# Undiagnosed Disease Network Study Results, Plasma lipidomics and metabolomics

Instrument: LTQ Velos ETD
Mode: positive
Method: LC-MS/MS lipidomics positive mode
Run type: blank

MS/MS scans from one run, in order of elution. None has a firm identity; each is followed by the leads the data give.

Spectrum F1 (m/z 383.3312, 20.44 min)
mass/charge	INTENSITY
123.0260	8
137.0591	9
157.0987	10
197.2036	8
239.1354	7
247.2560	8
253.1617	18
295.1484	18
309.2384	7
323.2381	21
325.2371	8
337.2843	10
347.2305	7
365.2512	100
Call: Best ion formula, uncertain: C27H43O+. A better scan would help confirm this.

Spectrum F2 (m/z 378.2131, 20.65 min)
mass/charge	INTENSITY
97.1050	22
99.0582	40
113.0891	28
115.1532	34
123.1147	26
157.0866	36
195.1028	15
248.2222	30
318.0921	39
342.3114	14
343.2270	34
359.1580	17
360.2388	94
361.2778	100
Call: Small ions: 157.0866 C8H13O3+.

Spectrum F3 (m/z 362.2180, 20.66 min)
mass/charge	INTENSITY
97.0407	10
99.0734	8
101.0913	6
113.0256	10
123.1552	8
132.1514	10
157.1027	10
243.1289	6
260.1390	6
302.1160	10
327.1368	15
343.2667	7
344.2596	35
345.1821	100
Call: Composition C17H32NO7+; not identified further. A better scan would help confirm this.

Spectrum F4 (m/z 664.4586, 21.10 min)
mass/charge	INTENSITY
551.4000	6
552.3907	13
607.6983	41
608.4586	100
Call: Best ion formula, uncertain: C42H64O4P+. The selected precursor is its M+1 isotope peak.

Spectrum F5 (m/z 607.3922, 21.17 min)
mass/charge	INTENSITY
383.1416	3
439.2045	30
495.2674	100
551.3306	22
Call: C38H56O4P+; most likely C38H55O4P as [M+H]+. No structure assigned. Likely class: Organic phosphoric acids and derivatives. Confidence 0.88.
Annotated peaks: 439.2045: C26H32O4P+ | 495.2674: C30H40O4P+ | 551.3306: C34H48O4P+ loss of C4H8
Candidates for C38H55O4P [M+H]+, with the chance of each: CC(C)(C)c1ccc(OP(=O)(Oc2ccc(C(C)(C)C)cc2C(C)(C)C)Oc2ccc(C(C)(C)C)cc2C(C)(C)C)cc1 (in silico) (0.16) | (2-tert-butylphenyl) bis(2,4-ditert-butylphenyl) phosphate, CC(C)(C)c1ccc(OP(=O)(Oc2ccccc2C(C)(C)C)Oc2ccc(C(C)(C)C)cc2C(C)(C)C)c(C(C)(C)C)c1 (0.04) | other (0.80)

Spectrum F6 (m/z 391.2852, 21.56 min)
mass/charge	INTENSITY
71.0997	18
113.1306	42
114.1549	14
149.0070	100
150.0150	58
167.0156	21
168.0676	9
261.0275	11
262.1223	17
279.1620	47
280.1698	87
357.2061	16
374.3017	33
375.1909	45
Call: Best ion formula, uncertain: C24H39O4+. Much of the strong signal is not assigned to this ion.

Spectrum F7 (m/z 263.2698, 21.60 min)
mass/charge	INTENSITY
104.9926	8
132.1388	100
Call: Best ion formula, uncertain: C14H35N2O2+. Confidence 0.74.
Annotated peaks: 132.1388: C7H18NO+

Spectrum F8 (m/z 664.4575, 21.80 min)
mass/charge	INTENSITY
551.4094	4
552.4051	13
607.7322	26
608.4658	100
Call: Best ion formula, uncertain: C42H64O4P+. The selected precursor is its M+1 isotope peak.

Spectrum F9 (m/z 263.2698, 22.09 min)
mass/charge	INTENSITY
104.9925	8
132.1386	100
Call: Best ion formula, uncertain: C14H35N2O2+. Confidence 0.74.
Annotated peaks: 132.1386: C7H18NO+

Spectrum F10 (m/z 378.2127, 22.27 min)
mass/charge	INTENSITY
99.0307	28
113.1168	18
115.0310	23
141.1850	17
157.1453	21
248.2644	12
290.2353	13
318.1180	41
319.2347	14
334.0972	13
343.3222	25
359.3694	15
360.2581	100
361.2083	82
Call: Best ion formula, uncertain: C17H32NO8+. A better scan would help confirm this.

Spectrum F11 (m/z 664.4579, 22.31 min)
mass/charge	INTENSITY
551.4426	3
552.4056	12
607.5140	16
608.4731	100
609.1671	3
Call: Best ion formula, uncertain: C42H64O4P+. The selected precursor is its M+1 isotope peak.

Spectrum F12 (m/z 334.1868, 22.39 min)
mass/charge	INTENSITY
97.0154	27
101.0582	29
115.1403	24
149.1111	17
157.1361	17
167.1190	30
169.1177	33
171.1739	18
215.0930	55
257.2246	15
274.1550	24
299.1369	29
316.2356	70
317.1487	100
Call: Best ion formula, uncertain: C15H28NO7+.

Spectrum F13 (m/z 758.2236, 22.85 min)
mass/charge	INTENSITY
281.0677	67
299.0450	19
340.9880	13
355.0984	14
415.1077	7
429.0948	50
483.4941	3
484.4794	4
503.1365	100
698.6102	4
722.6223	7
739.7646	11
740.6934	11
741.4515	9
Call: Likely siloxane background ion. A better scan would help confirm this. Confidence 0.93.

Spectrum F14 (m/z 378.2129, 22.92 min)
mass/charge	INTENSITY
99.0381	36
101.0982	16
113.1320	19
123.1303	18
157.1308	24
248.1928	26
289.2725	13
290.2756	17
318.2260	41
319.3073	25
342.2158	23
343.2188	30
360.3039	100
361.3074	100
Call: Best ion formula, uncertain: C17H32NO8+. A better scan would help confirm this.

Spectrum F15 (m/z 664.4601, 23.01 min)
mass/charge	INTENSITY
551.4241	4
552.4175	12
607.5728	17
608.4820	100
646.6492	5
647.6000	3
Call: Best ion formula, uncertain: C42H64O4P+. The selected precursor is its M+1 isotope peak.

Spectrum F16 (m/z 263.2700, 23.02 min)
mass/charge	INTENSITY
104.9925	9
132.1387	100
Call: Best ion formula, uncertain: C14H35N2O2+. Confidence 0.74.
Annotated peaks: 132.1387: C7H18NO+

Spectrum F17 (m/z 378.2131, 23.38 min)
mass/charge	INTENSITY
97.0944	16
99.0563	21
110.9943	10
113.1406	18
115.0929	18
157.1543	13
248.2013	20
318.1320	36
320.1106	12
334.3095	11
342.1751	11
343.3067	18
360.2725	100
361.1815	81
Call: Best ion formula, uncertain: C17H32NO8+. A better scan would help confirm this.

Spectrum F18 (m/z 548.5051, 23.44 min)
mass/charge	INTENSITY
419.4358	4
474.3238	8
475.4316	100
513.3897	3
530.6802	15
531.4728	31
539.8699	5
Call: Composition C35H66NO3+; not identified further. A better scan would help confirm this. Much of the strong signal is not assigned to this ion.

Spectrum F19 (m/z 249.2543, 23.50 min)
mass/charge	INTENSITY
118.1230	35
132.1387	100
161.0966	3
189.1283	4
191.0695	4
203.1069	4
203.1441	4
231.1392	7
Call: Small ions: 132.1387 C7H18NO+, 118.1230 C6H16NO+.

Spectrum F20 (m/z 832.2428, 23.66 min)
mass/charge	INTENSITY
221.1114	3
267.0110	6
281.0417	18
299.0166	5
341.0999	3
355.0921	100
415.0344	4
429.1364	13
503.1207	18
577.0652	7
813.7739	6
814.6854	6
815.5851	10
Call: Likely siloxane background ion. A better scan would help confirm this. Confidence 0.93.

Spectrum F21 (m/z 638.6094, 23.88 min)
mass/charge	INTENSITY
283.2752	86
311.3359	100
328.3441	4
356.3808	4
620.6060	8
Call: Best ion formula, uncertain: C40H80NO4+. A better scan would help confirm this. Much of the strong signal is not assigned to this ion.

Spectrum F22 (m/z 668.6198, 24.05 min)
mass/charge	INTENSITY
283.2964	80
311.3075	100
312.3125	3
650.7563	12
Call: Best ion formula, uncertain: C41H82NO5+. A better scan would help confirm this. Much of the strong signal is not assigned to this ion.

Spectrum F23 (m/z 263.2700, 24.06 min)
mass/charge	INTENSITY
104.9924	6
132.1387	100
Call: Best ion formula, uncertain: C14H35N2O2+. Confidence 0.74.
Annotated peaks: 132.1387: C7H18NO+

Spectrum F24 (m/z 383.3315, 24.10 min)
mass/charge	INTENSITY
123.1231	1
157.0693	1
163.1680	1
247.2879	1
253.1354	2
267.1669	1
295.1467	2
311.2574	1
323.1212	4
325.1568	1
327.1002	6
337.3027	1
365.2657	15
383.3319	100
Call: Best ion formula, uncertain: C27H43O+. A better scan would help confirm this.

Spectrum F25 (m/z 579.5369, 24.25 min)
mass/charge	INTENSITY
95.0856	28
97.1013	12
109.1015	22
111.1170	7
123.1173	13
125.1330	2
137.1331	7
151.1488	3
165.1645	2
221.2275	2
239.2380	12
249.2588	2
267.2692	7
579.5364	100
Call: Best ion formula, uncertain: C37H71O4+.
Annotated peaks: 95.0856: C7H11+ | 97.1013: C7H13+ | 109.1015: C8H13+ | 111.1170: C8H15+ | 123.1173: C9H15+ | 125.1330: C9H17+ | 137.1331: C10H17+ | 151.1488: C11H19+ | 165.1645: C12H21+ | 221.2275: C16H29+ | 239.2380: C16H31O+ | 249.2588: C18H33+ | 267.2692: C18H35O+ | 579.5364: precursor

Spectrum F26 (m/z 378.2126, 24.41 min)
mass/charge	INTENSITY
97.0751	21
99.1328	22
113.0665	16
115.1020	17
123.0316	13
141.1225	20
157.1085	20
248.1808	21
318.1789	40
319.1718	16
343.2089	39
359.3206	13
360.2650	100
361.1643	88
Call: Best ion formula, uncertain: C17H32NO8+. A better scan would help confirm this.

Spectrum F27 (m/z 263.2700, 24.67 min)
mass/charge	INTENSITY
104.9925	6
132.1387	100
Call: Best ion formula, uncertain: C14H35N2O2+. Confidence 0.74.
Annotated peaks: 132.1387: C7H18NO+

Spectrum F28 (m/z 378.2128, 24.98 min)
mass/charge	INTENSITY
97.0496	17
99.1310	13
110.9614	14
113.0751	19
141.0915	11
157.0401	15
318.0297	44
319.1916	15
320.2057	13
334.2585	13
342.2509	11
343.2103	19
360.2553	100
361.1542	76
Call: Best ion formula, uncertain: C17H32NO8+. A better scan would help confirm this.

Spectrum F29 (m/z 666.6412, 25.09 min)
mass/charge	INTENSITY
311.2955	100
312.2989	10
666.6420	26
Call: Best ion formula, uncertain: C42H84NO4+. Confidence 0.64.
Annotated peaks: 311.2955: C20H39O2+ | 666.6420: precursor
Candidates for C42H84NO4 [M]+, with the chance of each: dimethylbis[2-(octadecanoyloxy)ethyl]azanium, CCCCCCCCCCCCCCCCCC(=O)OCC[N+](C)(C)CCOC(=O)CCCCCCCCCCCCCCCCC (0.30) | other (0.70)
